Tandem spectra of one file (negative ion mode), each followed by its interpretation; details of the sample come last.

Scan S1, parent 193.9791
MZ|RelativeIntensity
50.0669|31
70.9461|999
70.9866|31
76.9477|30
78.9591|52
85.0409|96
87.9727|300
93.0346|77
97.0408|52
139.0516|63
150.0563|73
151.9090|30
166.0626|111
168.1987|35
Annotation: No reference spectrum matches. No formula scored well. Retention time: 3.4 min. CE 77.

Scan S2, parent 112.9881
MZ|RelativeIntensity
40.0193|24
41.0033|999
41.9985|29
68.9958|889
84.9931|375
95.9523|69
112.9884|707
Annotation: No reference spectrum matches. No formula scored well. Precursor loses CO to 84.9931. By mass alone: 41.0033 C2HO-. Retention time: 3.3 min. CE 77.

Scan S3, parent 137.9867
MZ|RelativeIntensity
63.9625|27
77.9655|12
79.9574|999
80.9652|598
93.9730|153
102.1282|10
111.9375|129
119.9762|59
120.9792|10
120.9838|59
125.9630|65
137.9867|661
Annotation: Tentatively 2-nitrosoethanesulfonic acid, O=NCCS(=O)(=O)O (C2H5NO4S, [M-H]-). Class: Organic sulfonic acids and derivatives. Retention time: 3.3 min. CE 77.
Candidates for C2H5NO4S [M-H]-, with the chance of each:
- 2-nitrosoethanesulfonic acid, O=NCCS(=O)(=O)O, p=0.52
- not listed, p=0.48
Annotated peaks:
- 137.9867 = C2H4NO4S- (precursor)
- 119.9762 = C2H2NO3S- (loss of H2O)
- 80.9652 = HO3S- (loss of C2H3NO)

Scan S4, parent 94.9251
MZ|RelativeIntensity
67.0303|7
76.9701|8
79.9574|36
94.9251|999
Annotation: Likely inorganic or metal-containing ion. This scan alone may not settle the call. Retention time: 3.3 min. CE 77.

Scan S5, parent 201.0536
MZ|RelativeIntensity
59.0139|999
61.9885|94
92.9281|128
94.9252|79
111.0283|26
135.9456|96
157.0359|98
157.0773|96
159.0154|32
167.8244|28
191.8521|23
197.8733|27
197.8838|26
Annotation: Ion formula probably C6H14ClO5-. Another ion of the same compound would help confirm this. Retention time: 3.3 min. CE 77.
Annotated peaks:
- 59.0139 = C2H3O2-

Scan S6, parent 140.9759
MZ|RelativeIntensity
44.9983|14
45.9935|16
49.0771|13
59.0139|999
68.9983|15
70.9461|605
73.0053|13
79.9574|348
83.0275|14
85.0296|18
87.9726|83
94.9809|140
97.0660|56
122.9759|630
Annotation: Likely inorganic or metal-containing ion. Retention time: 3.3 min. CE 77.

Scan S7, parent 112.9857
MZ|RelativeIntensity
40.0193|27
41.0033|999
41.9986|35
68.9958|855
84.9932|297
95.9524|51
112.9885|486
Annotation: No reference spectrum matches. No formula scored well. Precursor loses CO2 to 68.9958. By mass alone: 41.0033 C2HO-. Retention time: 3.4 min. CE 77.

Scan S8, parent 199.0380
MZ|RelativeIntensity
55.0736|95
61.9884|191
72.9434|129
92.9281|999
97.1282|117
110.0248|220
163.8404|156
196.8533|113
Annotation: Likely inorganic or metal-containing ion. Retention time: 3.4 min. CE 77.

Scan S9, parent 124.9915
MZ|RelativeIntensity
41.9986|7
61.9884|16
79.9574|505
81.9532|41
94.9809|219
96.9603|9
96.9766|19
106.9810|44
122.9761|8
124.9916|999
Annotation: Likely Isethionic acid, O=S(=O)(O)CCO (C2H6O4S, [M-H]-). Class: Organic sulfonic acids and derivatives. Retention time: 3.3 min. CE 77.
Candidates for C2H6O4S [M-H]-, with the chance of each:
- Isethionic acid, O=S(=O)(O)CCO, p=0.89
- not listed, p=0.11
Annotated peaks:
- 124.9916 = C2H5O4S- (precursor)
- 106.9810 = C2H3O3S- (loss of H2O)
- 94.9809 = CH3O3S- (loss of CH2O)

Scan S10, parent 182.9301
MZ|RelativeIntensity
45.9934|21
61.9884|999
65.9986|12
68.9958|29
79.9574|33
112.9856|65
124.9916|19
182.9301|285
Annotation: Likely inorganic or metal-containing ion. Retention time: 3.3 min. CE 77.

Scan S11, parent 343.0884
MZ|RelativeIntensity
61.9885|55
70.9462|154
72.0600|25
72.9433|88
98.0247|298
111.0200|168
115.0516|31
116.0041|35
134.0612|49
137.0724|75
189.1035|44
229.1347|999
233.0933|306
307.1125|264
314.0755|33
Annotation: Likely benzylpenilloic acid, CC1(C)SC(CNC(=O)Cc2ccccc2)NC1C(=O)O (C15H20N2O3S, [M+Cl]-). Another ion of the same compound would help confirm this. Retention time: 3.3 min. CE 77.
Annotated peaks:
- 307.1125 = C15H19N2O3S- (loss of HCl)
- 233.0933 = C12H13N2O3-
- 229.1347 = C14H17N2O-
- 189.1035 = C11H13N2O-
- 137.0724 = C7H9N2O-
- 134.0612 = C8H8NO-
- 111.0200 = C4H3N2O2-
- 98.0247 = C4H4NO2-

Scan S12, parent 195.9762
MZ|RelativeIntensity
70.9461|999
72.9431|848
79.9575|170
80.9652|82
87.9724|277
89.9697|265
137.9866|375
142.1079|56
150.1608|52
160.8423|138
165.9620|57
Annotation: Likely inorganic or metal-containing ion. Retention time: 3.3 min. CE 77.

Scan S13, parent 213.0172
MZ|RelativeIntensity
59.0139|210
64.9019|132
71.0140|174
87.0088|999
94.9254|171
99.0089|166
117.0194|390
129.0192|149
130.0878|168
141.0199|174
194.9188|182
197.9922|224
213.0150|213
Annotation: Ion formula probably C6H10ClO6-. Retention time: 3.3 min. CE 77.
Candidates, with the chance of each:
- 6-chloro-2,3,4,5,6-pentahydroxyhexanal, O=CC(O)C(O)C(O)C(O)C(O)Cl as [M-H]-, p=0.18
- Glucosone, O=CC(=O)C(O)C(O)C(O)CO as [M+Cl]-, p=0.09
- 5-chloro-2,3,4,5,6-pentahydroxyhexanal, O=CC(O)C(O)C(O)C(O)(Cl)CO as [M-H]-, p=0.04
- not listed, p=0.69
Annotated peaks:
- 213.0150 = C6H10ClO6- (precursor)
- 141.0199 = C6H5O4- (loss of H5ClO2)
- 129.0192 = C5H5O4- (loss of CH5ClO2)
- 117.0194 = C4H5O4- (loss of C2H5ClO2)
- 99.0089 = C4H3O3-
- 87.0088 = C3H3O3-
- 71.0140 = C3H3O2-
- 59.0139 = C2H3O2-

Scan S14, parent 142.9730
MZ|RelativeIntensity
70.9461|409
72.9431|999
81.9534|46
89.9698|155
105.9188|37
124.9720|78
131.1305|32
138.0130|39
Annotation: Likely inorganic or metal-containing ion. Retention time: 3.3 min. CE 77.

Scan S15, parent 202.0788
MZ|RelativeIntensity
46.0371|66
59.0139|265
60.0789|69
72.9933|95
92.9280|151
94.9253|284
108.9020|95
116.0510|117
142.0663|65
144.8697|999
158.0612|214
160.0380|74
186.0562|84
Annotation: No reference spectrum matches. No formula scored well. Retention time: 3.3 min. CE 77.

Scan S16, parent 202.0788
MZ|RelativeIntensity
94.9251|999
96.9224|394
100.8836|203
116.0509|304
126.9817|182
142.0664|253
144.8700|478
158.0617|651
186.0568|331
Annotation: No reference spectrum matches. No formula scored well. Retention time: 3.4 min. CE 77.

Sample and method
Sample origin: Mus musculus
Instrument: Thermo orbitrap exploris 240
Time: 24 h
Material: differentiated brown adipocytes
Treatment: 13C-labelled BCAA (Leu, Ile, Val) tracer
Genotype: control (empty vector)
This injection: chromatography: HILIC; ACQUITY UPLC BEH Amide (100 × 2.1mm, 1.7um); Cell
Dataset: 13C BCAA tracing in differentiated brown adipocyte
